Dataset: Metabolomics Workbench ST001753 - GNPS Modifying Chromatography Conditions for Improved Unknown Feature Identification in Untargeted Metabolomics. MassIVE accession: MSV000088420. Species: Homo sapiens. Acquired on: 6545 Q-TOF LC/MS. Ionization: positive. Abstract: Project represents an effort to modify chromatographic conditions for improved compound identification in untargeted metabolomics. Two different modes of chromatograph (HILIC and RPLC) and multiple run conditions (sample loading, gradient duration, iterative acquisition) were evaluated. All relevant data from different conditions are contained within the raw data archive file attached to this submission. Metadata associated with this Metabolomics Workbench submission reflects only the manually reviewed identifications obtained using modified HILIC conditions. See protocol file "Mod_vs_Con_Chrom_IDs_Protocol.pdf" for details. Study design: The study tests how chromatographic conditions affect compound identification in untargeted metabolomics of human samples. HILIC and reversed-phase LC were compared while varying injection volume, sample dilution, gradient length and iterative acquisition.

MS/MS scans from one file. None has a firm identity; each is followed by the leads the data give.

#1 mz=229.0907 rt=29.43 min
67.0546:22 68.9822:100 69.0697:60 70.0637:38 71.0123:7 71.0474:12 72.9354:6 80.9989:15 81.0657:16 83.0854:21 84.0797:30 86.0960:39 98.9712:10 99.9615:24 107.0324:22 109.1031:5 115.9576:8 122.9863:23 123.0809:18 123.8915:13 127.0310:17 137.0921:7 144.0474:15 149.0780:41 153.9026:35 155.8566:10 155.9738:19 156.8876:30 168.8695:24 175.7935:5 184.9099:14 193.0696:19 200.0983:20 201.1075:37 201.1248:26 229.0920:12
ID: Mass differences fit 2 H2O to 193.0696. Small ions: 123.0809 C8H11O+, 83.0854 C6H11+, 71.0123 C3H3O2+, 69.0697 C5H9+, 67.0546 C5H7+.

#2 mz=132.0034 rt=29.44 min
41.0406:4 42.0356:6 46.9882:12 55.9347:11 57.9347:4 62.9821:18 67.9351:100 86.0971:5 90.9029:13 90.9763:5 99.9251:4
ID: Reads as inorganic or metal-containing ion. Estimated probability 0.80.

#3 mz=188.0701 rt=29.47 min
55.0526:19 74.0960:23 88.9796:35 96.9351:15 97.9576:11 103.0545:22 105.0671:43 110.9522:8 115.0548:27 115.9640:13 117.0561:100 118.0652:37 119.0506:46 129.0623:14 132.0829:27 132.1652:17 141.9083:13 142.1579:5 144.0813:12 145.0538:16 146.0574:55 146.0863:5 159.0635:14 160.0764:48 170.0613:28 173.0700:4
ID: Ion formula C11H10NO2+; adduct and structure open.

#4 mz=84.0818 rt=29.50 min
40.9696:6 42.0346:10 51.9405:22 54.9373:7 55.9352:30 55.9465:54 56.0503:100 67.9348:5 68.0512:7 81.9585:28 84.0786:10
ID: Mass differences fit C2H4 to 56.0503, C3H6 to 42.0346. Small ions: 56.0503 C3H6N+, 42.0346 C2H4N+.

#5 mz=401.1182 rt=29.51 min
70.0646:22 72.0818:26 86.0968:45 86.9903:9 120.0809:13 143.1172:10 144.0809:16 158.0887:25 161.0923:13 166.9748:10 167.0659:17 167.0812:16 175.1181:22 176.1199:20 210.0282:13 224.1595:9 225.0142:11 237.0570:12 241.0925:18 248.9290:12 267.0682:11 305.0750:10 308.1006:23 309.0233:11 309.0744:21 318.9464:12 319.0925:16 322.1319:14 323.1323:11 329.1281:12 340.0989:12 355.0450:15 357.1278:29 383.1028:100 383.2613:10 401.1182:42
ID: Mass differences fit CO2 to 357.1278. Small ions: 144.0809 C10H10N+, 120.0809 C8H10N+, 86.0968 C5H12N+, 72.0818 C4H10N+, 70.0646 C4H8N+. Commonly read as 86.0968 (leucine or isoleucine immonium), 70.0646 (proline immonium), though other structures fit.

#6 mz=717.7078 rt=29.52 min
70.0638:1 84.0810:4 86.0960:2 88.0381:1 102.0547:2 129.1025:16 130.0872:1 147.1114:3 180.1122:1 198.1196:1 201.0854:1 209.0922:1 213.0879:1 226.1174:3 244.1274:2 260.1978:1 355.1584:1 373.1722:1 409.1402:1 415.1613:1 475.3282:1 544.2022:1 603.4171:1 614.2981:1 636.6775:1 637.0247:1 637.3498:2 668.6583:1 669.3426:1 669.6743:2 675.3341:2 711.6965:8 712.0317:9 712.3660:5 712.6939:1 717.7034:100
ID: Small ions: 147.1114 C6H15N2O2+, 130.0872 C6H12NO2+, 102.0547 C4H8NO2+, 88.0381 C3H6NO2+, 86.0960 C5H12N+, 84.0810 C5H10N+, 70.0638 C4H8N+. Commonly read as 84.0810 (lysine or pipecolate immonium), though other structures fit.

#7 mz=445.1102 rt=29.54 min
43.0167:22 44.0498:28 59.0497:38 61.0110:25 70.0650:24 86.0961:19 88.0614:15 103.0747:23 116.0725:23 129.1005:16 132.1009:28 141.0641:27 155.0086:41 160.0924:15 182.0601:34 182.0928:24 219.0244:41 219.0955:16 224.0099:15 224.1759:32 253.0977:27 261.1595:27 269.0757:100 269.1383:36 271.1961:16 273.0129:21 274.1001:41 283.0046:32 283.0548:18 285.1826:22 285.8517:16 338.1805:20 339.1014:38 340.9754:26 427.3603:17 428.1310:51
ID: Mass differences fit C6H10O5 to 283.0548, C6H8O6 to 269.0757. Small ions: 86.0961 C5H12N+, 70.0650 C4H8N+, 59.0497 C3H7O+, 44.0498 C2H6N+, 43.0167 C2H3O+. Commonly read as 86.0961 (leucine or isoleucine immonium), 70.0650 (proline immonium), though other structures fit.

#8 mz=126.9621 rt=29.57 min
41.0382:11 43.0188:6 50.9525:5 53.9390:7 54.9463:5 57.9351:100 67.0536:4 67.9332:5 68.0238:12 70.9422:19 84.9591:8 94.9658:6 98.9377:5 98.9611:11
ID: Reads as inorganic or metal-containing ion. Estimated probability 0.80.

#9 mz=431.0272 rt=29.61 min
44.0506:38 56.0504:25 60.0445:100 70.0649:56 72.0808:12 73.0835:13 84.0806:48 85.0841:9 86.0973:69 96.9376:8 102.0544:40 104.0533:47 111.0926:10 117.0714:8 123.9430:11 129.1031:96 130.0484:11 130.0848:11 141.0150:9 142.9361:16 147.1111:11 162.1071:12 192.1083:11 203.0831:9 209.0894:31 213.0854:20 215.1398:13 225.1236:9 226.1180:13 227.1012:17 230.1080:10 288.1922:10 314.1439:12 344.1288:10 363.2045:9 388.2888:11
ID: Small ions: 129.1031 C6H13N2O+, 111.0926 C6H11N2+, 102.0544 C4H8NO2+, 86.0973 C5H12N+, 84.0806 C5H10N+, 72.0808 C4H10N+, 70.0649 C4H8N+, 60.0445 C2H6NO+, 56.0504 C3H6N+, 44.0506 C2H6N+. Commonly read as 86.0973 (leucine or isoleucine immonium), 84.0806 (lysine or pipecolate immonium), 70.0649 (proline immonium), though other structures fit.

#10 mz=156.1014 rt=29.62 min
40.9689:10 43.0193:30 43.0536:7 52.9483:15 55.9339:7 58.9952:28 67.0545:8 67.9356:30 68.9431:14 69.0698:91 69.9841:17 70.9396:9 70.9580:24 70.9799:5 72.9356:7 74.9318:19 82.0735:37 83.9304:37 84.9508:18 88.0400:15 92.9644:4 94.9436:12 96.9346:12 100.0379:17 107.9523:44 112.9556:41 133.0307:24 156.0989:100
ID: Mass differences fit C4H8 to 100.0379. Small ions: 88.0400 C3H6NO2+, 69.0698 C5H9+, 67.0545 C5H7+, 43.0536 C3H7+.

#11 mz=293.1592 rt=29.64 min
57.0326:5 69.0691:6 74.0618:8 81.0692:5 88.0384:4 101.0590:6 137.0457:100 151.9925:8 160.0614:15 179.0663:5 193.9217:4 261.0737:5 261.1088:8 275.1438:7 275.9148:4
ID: Small ions: 69.0691 C5H9+. Candidate ion formulas, none certain: C14H29O2S2+, score 0.08.

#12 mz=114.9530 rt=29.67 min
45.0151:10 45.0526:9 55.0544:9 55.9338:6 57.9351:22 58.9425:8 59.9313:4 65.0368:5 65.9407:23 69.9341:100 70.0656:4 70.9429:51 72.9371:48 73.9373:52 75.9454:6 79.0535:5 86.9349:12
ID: Reads as inorganic or metal-containing ion. Estimated probability 0.80.

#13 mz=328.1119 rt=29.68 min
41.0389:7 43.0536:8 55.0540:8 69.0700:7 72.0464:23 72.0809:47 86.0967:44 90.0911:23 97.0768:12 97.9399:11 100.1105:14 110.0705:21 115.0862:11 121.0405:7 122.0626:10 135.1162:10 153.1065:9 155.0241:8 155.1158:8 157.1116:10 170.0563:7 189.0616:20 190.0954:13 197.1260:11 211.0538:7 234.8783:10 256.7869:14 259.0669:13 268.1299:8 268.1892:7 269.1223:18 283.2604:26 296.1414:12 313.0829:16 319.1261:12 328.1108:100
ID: Small ions: 135.1162 C10H15+, 115.0862 C5H11N2O+, 97.0768 C5H9N2+, 90.0911 C4H12NO+, 86.0967 C5H12N+, 72.0809 C4H10N+, 69.0700 C5H9+, 55.0540 C4H7+, 43.0536 C3H7+, 41.0389 C3H5+. Commonly read as 86.0967 (leucine or isoleucine immonium), though other structures fit.

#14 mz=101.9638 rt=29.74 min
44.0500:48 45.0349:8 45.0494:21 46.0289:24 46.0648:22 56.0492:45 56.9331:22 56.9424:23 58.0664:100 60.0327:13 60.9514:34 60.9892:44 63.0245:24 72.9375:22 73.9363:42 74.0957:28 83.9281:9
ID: Mass differences fit CH3NO to 56.9424.

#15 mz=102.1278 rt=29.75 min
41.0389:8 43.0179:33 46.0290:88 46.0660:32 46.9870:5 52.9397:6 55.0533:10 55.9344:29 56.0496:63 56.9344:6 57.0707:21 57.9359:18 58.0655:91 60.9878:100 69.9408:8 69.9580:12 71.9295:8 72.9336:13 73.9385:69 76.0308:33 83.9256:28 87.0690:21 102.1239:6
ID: C6H16N+; most likely C6H15N as [M+H]+. No structure assigned. Some main peaks are unassigned, so the spectrum may be mixed.
